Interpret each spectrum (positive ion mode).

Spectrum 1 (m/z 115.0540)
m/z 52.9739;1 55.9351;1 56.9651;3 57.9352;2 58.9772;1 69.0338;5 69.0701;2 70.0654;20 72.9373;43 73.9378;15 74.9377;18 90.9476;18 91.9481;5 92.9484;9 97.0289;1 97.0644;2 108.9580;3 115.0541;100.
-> No confident formula. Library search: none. Elutes at 2.8 min.

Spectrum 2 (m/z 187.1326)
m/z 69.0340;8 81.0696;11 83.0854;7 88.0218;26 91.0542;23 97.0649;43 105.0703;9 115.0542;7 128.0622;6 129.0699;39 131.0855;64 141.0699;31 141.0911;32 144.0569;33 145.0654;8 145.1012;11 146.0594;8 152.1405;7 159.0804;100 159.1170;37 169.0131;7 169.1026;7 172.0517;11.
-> Ion formula C10H19O3+; adduct and structure open. A better scan would help confirm this. Elutes at 2.8 min.

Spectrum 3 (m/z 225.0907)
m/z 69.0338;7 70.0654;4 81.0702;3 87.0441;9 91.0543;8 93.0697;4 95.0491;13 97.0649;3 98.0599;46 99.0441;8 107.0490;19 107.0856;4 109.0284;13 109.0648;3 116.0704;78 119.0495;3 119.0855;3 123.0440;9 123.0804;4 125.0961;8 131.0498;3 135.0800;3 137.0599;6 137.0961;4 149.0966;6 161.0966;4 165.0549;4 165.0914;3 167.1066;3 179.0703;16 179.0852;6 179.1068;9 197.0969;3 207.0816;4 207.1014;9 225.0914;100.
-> Ion formula probably C15H13O2+. Elutes at 2.8 min.

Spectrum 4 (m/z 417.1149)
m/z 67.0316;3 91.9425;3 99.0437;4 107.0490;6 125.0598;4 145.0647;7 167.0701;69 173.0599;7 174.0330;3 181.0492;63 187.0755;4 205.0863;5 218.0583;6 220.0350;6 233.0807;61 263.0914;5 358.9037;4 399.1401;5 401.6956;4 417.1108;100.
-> By mass alone: 125.0598 C7H9O2+, 107.0490 C7H7O+, 99.0437 C5H7O2+. No confident formula. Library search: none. Elutes at 3.0 min.

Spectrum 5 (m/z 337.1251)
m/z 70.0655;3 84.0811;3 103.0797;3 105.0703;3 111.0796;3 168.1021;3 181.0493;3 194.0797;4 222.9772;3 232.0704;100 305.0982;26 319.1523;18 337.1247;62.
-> C15H22NaO7+; most likely C15H22O7 as [M+Na]+. No structure assigned. Elutes at 2.9 min.
Annotated peaks: 337.1247 C15H22NaO7+ (precursor); 232.0704 C11H13NaO4+•
Chance of each structure for C15H22O7 [M+Na]+: COc1cc(C=CCO)cc(OC)c1OC(CO)C(O)CO (in silico): 18%; not listed: 82%

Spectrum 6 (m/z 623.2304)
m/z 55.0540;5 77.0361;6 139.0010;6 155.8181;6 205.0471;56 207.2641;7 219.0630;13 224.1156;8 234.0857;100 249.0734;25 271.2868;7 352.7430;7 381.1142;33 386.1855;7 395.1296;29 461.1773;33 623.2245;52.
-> Losses from the precursor: C6H10O5 to 461.1773. By mass alone: 55.0540 C4H7+. No confident formula. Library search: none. Elutes at 2.8 min.

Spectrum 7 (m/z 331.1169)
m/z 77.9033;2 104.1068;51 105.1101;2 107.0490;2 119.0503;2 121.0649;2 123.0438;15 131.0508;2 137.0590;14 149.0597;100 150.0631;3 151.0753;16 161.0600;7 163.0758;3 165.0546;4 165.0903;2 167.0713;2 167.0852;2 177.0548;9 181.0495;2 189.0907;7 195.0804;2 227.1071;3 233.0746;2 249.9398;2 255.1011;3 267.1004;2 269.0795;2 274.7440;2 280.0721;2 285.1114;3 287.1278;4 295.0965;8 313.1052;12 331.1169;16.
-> C18H19O6+; most likely C18H18O6 as [M+H]+. No structure assigned. Elutes at 3.0 min.
Annotated peaks: 331.1169 C18H19O6+ (precursor); 295.0965 C18H15O4+; 189.0907 C12H13O2+; 177.0548 C10H9O3+; 165.0546 C9H9O3+; 161.0600 C10H9O2+; 151.0753 C9H11O2+; 149.0597 C9H9O2+; 137.0590 C8H9O2+; 123.0438 C7H7O2+
Chance of each structure for C18H18O6 [M+H]+: 3,4-bis[(3,4-dihydroxyphenyl)methyl]oxolan-2-one, O=C1OCC(Cc2ccc(O)c(O)c2)C1Cc1ccc(O)c(O)c1: 13%; O=C1OCC(Cc2cc(O)cc(O)c2)C1Cc1cc(O)cc(O)c1 (in silico): 6%; not listed: 81%

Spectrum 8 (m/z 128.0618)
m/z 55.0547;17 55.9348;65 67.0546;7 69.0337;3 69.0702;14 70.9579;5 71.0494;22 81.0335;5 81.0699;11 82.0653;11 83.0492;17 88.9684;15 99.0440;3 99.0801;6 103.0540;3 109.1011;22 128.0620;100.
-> By mass alone: 67.0546 C5H7+. No confident formula. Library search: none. Elutes at 2.8 min.

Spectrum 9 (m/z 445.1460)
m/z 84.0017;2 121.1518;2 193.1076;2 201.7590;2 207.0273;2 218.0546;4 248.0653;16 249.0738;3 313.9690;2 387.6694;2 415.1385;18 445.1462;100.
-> Ion formula probably C21H26NaO9+. A better scan would help confirm this. Elutes at 2.9 min.

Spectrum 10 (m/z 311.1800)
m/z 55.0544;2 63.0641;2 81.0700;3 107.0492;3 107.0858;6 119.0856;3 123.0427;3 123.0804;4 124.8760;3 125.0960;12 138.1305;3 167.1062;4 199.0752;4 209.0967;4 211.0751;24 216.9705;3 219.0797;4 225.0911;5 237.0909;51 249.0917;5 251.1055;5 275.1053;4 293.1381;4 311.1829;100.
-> By mass alone: 125.0960 C8H13O+, 123.0804 C8H11O+, 119.0856 C9H11+, 107.0858 C8H11+, 107.0492 C7H7O+, 81.0700 C6H9+. No confident formula. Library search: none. Elutes at 2.9 min.

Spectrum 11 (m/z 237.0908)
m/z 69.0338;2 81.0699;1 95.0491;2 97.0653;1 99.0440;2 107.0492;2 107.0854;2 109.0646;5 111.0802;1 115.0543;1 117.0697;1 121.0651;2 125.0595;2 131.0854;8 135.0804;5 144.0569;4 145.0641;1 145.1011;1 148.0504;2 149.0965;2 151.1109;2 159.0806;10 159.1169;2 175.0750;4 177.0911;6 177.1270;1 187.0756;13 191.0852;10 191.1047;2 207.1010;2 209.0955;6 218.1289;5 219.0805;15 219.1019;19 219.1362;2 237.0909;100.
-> C16H13O2+; most likely C16H12O2 as [M+H]+. No structure assigned. Elutes at 2.9 min.

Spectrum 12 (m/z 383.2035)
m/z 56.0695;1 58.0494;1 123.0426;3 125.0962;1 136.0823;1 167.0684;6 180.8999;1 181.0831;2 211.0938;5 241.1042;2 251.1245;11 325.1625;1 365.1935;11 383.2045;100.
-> Ion formula probably C18H32NaO7+. Elutes at 3.0 min.
Annotated peaks: 383.2045 C18H32NaO7+ (precursor); 365.1935 C18H30NaO6+; 325.1625 C15H26NaO6+; 251.1245 C12H20NaO4+; 241.1042 C10H18NaO5+; 211.0938 C9H16NaO4+; 181.0831 C8H14NaO3+; 167.0684 C7H12NaO3+; 125.0962 C8H13O+

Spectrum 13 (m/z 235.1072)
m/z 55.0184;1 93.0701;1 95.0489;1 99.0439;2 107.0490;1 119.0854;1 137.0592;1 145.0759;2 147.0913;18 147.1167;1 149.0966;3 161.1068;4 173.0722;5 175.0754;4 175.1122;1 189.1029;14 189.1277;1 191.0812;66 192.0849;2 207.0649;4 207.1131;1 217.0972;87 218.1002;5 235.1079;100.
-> [M+H]+ of C12H14N2O3; best candidate, uncertain: 4-(2-hydroxyethyl)-6,7-dimethyl-1H-quinoxaline-2,3-dione, Cc1cc2[nH]c(=O)c(=O)n(CCO)c2cc1C. Elutes at 2.9 min.
Annotated peaks: 235.1079 C12H15N2O3+ (precursor); 217.0972 C12H13N2O2+; 191.0812 C10H11N2O2+; 189.1029 C11H13N2O+; 175.0754 C11H11O2+; 161.1068 C10H13N2+; 147.0913 C9H11N2+
Chance of each structure for C12H14N2O3 [M+H]+: 4-(2-hydroxyethyl)-6,7-dimethyl-1H-quinoxaline-2,3-dione, Cc1cc2[nH]c(=O)c(=O)n(CCO)c2cc1C: 56%; not listed: 44%

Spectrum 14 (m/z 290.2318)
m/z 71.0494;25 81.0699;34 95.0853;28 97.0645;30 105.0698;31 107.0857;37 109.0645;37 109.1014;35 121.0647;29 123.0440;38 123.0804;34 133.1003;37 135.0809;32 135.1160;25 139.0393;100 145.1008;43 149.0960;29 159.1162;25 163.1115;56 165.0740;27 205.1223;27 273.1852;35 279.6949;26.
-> By mass alone: 81.0699 C6H9+, 71.0494 C4H7O+. No confident formula. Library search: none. Elutes at 3.0 min.

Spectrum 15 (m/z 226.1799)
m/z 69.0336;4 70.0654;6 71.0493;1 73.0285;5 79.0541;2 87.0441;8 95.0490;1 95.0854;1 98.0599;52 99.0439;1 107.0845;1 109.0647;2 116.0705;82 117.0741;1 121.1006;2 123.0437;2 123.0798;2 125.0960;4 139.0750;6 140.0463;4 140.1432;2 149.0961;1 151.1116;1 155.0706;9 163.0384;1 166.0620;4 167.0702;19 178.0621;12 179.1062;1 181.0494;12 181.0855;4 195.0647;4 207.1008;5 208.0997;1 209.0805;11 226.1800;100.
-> Ion formula probably C13H24NO2+. Elutes at 2.9 min.
Annotated peaks: 226.1800 C13H24NO2+ (precursor); 139.0750 C8H11O2+; 125.0960 C8H13O+; 116.0705 C5H10NO2+; 98.0599 C5H8NO+; 87.0441 C4H7O2+; 73.0285 C3H5O2+; 70.0654 C4H8N+; 69.0336 C4H5O+

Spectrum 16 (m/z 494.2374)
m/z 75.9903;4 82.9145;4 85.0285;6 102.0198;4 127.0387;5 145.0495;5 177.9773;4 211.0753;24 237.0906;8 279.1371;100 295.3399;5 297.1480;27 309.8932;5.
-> C25H36NO9+; most likely C25H32O9 as [M+NH4]+. No structure assigned. Some main peaks are unassigned, so the spectrum may be mixed. Elutes at 2.8 min.

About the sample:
Source: Homo sapiens
Instrument: Q Exactive
Method: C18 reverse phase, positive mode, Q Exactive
Material: stool
Time: visit 2
Extract: ethanol-water (9:1)
Treatment: sleep restriction/sleep loss
Title: ONR Primary - Stool
